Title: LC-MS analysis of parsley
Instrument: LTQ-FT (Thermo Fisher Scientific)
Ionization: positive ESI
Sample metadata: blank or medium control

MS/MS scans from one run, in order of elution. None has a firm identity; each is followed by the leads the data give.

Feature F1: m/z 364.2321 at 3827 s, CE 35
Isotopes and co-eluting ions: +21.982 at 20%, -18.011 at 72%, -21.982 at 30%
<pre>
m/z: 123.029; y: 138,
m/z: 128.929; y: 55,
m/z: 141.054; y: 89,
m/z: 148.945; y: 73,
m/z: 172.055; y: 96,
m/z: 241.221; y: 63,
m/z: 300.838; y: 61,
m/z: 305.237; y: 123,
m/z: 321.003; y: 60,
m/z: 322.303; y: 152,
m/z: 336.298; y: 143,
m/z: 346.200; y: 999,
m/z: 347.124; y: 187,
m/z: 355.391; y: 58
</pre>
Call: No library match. Tentative formulas, best first: C17H34NO7+ (33% of fragment height).

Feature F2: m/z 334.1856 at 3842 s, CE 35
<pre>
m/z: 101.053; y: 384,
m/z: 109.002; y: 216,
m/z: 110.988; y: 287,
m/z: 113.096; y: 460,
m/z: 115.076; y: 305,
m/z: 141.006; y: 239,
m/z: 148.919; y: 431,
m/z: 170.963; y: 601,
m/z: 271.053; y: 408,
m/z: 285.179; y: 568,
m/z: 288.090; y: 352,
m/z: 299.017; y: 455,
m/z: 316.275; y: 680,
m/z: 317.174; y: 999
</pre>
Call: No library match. No confident formula. The spectrum may be mixed.

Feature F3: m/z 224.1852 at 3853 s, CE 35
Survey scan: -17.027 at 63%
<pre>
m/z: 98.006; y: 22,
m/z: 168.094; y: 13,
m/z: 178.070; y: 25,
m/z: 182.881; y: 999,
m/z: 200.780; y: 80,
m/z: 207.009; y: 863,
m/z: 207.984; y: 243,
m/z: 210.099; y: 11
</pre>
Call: Reads as siloxane background ion. A better scan would help confirm this. (p = 0.93)

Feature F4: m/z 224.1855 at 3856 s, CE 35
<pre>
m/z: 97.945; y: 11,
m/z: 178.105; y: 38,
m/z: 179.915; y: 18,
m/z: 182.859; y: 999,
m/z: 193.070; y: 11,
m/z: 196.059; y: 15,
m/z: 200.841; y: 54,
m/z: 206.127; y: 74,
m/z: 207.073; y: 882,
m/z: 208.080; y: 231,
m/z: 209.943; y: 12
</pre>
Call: Reads as siloxane background ion. A better scan would help confirm this. (p = 0.93) The spectrum may be mixed.

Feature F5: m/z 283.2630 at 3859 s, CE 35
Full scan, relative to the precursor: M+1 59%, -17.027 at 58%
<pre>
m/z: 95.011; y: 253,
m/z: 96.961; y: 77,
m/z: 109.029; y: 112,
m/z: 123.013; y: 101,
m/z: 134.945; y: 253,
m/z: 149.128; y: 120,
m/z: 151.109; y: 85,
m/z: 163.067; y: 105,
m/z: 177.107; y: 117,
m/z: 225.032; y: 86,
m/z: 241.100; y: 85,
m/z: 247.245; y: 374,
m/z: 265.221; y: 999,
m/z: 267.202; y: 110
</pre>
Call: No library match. No confident formula.

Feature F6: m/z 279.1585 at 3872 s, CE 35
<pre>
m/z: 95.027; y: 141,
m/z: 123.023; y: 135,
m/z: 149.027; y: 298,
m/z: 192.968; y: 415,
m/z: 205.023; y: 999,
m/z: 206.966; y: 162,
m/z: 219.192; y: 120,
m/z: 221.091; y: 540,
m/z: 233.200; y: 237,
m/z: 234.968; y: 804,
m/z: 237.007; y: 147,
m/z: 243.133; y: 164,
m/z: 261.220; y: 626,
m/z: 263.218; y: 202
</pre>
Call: Ion formula probably C16H23O4+. This spectrum alone may not be enough to confirm it. Much of the strong signal is not assigned to this ion.

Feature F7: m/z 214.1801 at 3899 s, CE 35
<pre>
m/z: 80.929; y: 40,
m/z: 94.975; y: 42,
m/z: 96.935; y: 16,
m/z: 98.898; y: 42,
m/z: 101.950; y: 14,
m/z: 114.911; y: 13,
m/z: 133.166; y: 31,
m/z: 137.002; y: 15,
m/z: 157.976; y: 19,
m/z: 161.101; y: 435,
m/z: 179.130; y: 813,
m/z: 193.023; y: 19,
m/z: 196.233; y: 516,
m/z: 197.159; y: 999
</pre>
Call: Ion formula probably C12H24NO2+. A better scan would help confirm this. Much of the strong signal is not assigned to this ion. The spectrum may be mixed.

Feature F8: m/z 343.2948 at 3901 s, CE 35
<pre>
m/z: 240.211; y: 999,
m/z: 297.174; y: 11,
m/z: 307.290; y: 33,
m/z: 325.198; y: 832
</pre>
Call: Ion formula probably C19H39N2O3+. A better scan would help confirm this. The spectrum may be mixed.
